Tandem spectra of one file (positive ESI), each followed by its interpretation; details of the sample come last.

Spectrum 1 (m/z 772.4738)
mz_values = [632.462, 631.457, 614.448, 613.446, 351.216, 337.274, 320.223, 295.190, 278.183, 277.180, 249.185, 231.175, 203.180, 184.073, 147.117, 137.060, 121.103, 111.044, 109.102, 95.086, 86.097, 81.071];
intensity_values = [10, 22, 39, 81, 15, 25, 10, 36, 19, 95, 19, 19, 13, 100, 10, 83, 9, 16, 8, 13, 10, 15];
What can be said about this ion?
Neutral losses: C2H8NO4P to 631.457. Fragments with one fitting formula: 147.117 C11H15+, 111.044 C6H7O2+, 109.102 C8H13+, 95.086 C7H11+, 86.097 C5H12N+. tR 334 s.

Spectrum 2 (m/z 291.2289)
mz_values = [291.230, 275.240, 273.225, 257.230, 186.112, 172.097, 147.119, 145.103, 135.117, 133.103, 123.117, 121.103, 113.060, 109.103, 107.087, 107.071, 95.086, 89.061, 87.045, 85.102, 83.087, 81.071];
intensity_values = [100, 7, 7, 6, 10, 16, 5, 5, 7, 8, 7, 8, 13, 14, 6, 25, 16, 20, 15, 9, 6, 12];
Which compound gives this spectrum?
Fragments with one fitting formula: 123.117 C9H15+, 113.060 C6H9O2+, 107.071 C4H11O3+, 95.086 C7H11+, 87.045 C4H7O2+, 85.102 C6H13+, 81.071 C6H9+. tR 334 s.

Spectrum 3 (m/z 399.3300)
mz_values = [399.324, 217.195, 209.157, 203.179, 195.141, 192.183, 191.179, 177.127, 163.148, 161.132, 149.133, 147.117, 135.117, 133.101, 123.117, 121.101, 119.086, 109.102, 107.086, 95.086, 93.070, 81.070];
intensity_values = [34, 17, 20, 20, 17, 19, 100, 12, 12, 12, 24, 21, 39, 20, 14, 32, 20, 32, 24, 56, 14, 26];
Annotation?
Fragments with one fitting formula: 163.148 C12H19+, 161.132 C12H17+, 149.133 C11H17+, 147.117 C11H15+, 135.117 C10H15+, 133.101 C10H13+, 123.117 C9H15+, 121.101 C9H13+, 119.086 C9H11+, 109.102 C8H13+, 107.086 C8H11+, 95.086 C7H11+, 93.070 C7H9+, 81.070 C6H9+. tR 335 s.

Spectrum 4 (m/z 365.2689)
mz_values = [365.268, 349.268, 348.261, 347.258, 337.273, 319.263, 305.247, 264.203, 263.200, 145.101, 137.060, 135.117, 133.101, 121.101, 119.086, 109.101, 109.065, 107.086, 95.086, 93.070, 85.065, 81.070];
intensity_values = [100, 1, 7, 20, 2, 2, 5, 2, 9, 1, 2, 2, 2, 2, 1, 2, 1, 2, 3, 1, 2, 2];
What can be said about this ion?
C22H37O4+; most likely C22H36O4 as [M+H]+. No structure assigned. Estimated probability 0.73. tR 337 s.
Assigned peaks: 81.070 C6H9+; 85.065 C5H9O+; 93.070 C7H9+; 95.086 C7H11+; 107.086 C8H11+; 109.065 C7H9O+; 109.101 C8H13+; 119.086 C9H11+; 121.101 C9H13+; 133.101 C10H13+; 135.117 C10H15+; 137.060 C8H9O2+; 145.101 C11H13+; 263.200 C17H27O2+ (loss of C5H10O2); 305.247 C20H33O2+ (loss of C2H4O2); 319.263 C21H35O2+ (loss of CH2O2); 337.273 C21H37O3+ (loss of CO); 347.258 C22H35O3+ (loss of H2O); 365.268 precursor

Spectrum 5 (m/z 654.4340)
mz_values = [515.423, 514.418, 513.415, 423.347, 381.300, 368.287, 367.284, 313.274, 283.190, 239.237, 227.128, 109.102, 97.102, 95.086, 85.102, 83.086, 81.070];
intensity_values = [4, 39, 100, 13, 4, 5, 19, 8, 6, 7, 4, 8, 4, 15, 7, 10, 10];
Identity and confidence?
Ion formula probably C32H65NO10P+. Estimated probability 0.64. tR 339 s.
Assigned peaks: 81.070 C6H9+; 83.086 C6H11+; 85.102 C6H13+; 95.086 C7H11+; 97.102 C7H13+; 109.102 C8H13+; 227.128 C12H19O4+; 239.237 C16H31O+; 283.190 C16H27O4+; 313.274 C19H37O3+; 367.284 C22H39O4+; 381.300 C23H41O4+; 423.347 C26H47O4+; 513.415 C30H57O6+ (loss of C2H8NO4P)

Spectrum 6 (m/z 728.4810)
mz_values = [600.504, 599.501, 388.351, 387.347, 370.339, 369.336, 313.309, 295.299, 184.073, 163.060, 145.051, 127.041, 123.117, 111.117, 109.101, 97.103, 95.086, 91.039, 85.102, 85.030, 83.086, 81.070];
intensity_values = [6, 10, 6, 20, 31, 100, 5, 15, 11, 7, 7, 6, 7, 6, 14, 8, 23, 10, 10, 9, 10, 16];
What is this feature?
Fragments with one fitting formula: 123.117 C9H15+, 111.117 C8H15+, 109.101 C8H13+, 95.086 C7H11+, 91.039 C3H7O3+, 85.102 C6H13+, 83.086 C6H11+, 81.070 C6H9+. tR 339 s.

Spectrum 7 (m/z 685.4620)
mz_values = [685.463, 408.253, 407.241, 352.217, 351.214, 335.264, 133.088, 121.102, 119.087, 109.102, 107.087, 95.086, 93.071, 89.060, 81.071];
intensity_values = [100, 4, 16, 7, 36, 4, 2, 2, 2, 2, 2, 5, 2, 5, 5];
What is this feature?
C39H66NaO8+; most likely C39H66O8 as [M+Na]+. No structure assigned. Estimated probability 0.75. tR 343 s.
Assigned peaks: 95.086 C7H11+; 107.087 C8H11+; 121.102 C9H13+; 351.214 C18H32NaO5+; 407.241 C21H36NaO6+; 408.253 C23H36O6+•; 685.463 precursor

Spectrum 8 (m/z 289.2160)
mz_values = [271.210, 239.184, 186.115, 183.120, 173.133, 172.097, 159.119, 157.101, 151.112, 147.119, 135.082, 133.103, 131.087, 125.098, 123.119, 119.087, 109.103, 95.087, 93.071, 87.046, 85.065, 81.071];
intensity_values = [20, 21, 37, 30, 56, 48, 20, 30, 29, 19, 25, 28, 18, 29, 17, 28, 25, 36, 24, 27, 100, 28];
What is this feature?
Fragments with one fitting formula: 173.133 C13H17+, 157.101 C12H13+, 85.065 C5H9O+, 81.071 C6H9+. tR 348 s.

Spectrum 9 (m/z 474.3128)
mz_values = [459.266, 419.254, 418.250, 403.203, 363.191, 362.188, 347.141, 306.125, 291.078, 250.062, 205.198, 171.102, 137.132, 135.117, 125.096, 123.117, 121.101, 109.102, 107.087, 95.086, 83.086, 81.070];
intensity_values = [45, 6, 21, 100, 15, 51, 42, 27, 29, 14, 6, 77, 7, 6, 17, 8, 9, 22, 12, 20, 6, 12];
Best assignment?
Ion formula probably C28H45NO3P+. This scan alone may not settle the call. tR 349 s.

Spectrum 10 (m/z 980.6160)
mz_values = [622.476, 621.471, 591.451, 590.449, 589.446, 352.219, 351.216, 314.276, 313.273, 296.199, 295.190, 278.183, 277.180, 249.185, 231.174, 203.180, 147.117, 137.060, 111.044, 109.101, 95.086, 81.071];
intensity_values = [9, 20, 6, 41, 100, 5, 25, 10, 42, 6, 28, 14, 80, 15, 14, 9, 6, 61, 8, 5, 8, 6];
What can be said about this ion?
Fragments with one fitting formula: 147.117 C11H15+, 111.044 C6H7O2+, 109.101 C8H13+, 95.086 C7H11+. tR 350 s.

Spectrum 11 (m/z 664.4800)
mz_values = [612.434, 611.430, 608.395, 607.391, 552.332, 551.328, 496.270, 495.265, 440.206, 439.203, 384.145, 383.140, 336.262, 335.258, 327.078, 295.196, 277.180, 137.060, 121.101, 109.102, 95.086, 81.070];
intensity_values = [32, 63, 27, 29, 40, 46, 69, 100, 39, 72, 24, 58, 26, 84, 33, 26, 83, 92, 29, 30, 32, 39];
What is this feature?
Fragments with one fitting formula: 121.101 C9H13+, 109.102 C8H13+, 95.086 C7H11+, 81.070 C6H9+. tR 351 s.

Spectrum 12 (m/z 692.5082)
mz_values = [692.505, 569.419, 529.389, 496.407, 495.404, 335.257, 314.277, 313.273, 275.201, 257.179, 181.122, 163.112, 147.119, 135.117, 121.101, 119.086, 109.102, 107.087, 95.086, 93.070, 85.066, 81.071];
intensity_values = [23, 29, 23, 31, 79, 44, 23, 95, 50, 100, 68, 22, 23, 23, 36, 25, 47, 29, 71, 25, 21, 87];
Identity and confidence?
Fragments with one fitting formula: 135.117 C10H15+, 121.101 C9H13+, 119.086 C9H11+, 109.102 C8H13+, 95.086 C7H11+, 93.070 C7H9+, 81.071 C6H9+. tR 351 s.

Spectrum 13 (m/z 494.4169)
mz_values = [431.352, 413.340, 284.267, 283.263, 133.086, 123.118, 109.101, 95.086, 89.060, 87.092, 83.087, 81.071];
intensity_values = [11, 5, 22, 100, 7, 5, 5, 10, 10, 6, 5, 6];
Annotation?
Fragments with one fitting formula: 133.086 C6H13O3+, 95.086 C7H11+, 89.060 C4H9O2+, 87.092 C4H11N2+, 81.071 C6H9+. tR 352 s.

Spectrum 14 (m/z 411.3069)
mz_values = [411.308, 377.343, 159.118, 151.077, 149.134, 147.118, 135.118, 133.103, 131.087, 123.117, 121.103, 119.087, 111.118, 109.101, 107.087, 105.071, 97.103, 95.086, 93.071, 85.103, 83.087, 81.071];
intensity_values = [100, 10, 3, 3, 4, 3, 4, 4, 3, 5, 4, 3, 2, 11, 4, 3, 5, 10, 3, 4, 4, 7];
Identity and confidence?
Fragments with one fitting formula: 159.118 C12H15+, 123.117 C9H15+, 111.118 C8H15+, 109.101 C8H13+, 95.086 C7H11+. tR 352 s.

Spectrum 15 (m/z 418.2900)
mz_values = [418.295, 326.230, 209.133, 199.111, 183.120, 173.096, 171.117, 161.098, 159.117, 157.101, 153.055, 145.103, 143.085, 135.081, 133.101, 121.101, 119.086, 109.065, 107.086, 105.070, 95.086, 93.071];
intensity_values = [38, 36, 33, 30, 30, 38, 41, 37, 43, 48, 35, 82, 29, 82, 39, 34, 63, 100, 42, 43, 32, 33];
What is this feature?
Fragments with one fitting formula: 171.117 C13H15+, 159.117 C12H15+, 157.101 C12H13+, 153.055 C8H9O3+, 143.085 C11H11+, 133.101 C10H13+, 121.101 C9H13+, 119.086 C9H11+, 109.065 C7H9O+, 107.086 C8H11+, 105.070 C8H9+, 95.086 C7H11+. tR 353 s.

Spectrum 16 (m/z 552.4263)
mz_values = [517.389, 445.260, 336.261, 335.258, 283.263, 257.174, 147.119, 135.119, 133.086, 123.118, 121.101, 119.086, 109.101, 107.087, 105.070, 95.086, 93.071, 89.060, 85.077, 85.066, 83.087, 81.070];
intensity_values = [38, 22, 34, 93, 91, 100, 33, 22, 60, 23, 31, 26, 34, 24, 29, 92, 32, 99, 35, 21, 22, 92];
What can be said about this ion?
Ion formula probably C32H58NO6+. Estimated probability 0.66. tR 353 s.
Assigned peaks: 81.070 C6H9+; 95.086 C7H11+; 105.070 C8H9+; 109.101 C8H13+; 119.086 C9H11+; 121.101 C9H13+; 257.174 C14H25O4+; 283.263 C18H35O2+; 335.258 C21H35O3+; 517.389 C32H53O5+ (loss of H2O + NH3)

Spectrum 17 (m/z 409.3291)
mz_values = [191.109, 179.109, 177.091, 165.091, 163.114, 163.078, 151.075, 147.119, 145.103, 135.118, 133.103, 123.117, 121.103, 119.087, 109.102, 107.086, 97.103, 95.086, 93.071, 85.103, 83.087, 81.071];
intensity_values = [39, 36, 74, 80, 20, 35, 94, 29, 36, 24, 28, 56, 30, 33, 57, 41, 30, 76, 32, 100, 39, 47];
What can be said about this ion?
Ion formula probably C25H45O4+. This scan alone may not settle the call. tR 354 s.

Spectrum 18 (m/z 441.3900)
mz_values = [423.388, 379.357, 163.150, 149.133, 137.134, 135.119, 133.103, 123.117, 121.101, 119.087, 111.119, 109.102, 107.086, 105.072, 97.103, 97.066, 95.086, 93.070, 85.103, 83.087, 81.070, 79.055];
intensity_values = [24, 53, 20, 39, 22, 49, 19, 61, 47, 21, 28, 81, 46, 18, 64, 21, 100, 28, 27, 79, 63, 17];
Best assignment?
Fragments with one fitting formula: 149.133 C11H17+, 123.117 C9H15+, 121.101 C9H13+, 109.102 C8H13+, 107.086 C8H11+, 95.086 C7H11+, 93.070 C7H9+, 81.070 C6H9+. tR 355 s.

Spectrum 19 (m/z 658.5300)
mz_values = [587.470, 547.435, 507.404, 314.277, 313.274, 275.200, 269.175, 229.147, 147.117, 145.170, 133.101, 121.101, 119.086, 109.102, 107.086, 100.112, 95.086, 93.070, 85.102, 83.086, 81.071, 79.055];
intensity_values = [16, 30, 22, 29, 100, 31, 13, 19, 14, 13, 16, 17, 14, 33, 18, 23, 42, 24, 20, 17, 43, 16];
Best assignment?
Fragments with one fitting formula: 147.117 C11H15+, 145.170 C8H21N2+, 133.101 C10H13+, 121.101 C9H13+, 119.086 C9H11+, 109.102 C8H13+, 107.086 C8H11+, 100.112 C6H14N+, 95.086 C7H11+, 93.070 C7H9+, 85.102 C6H13+, 83.086 C6H11+, 81.071 C6H9+, 79.055 C6H7+. tR 355 s.

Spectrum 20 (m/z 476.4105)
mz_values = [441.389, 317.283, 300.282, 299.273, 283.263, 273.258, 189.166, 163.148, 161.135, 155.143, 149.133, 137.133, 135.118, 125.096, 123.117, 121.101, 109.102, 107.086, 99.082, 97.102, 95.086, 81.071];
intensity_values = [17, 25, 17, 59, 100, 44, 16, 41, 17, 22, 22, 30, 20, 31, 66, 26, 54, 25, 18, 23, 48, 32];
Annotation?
C30H54NO3+; most likely C30H50O3 as [M+NH4]+. No structure assigned. Estimated probability 0.72. tR 356 s.
Assigned peaks: 95.086 C7H11+; 97.102 C7H13+; 107.086 C8H11+; 109.102 C8H13+; 121.101 C9H13+; 123.117 C9H15+; 125.096 C8H13O+; 137.133 C10H17+; 149.133 C11H17+; 155.143 C10H19O+; 163.148 C12H19+; 273.258 C20H33+; 283.263 C18H35O2+ (loss of C12H19NO); 299.273 C22H35+ (loss of C8H19NO3); 300.282 C22H36+•; 317.283 C22H37O+ (loss of C8H17NO2)

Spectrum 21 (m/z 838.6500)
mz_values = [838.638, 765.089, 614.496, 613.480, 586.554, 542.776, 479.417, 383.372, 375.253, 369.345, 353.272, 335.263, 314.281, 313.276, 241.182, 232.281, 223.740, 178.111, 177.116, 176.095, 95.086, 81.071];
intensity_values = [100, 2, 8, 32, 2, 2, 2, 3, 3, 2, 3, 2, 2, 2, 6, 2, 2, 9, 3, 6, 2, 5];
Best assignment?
Fragments with one fitting formula: 95.086 C7H11+, 81.071 C6H9+. tR 359 s.

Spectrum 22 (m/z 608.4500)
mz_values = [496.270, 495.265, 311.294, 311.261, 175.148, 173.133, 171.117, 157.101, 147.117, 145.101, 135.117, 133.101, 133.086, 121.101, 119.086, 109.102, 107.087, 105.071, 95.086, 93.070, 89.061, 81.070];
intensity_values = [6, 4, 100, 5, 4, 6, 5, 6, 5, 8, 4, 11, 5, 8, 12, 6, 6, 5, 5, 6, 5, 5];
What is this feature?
Ranked ion formulas (unconfirmed): C35H62NO7+ (score 0.24, explains 84%). Fragments with one fitting formula: 173.133 C13H17+, 157.101 C12H13+, 145.101 C11H13+, 133.101 C10H13+, 133.086 C6H13O3+, 121.101 C9H13+, 119.086 C9H11+, 109.102 C8H13+, 95.086 C7H11+, 93.070 C7H9+. tR 362 s.

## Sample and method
Source: Zea mays
Instrument: Q-Exactive
Sample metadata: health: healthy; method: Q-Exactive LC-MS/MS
Dataset: 3D-Maize I
Tags: Maize, Metabolomics, LC-MS/MS
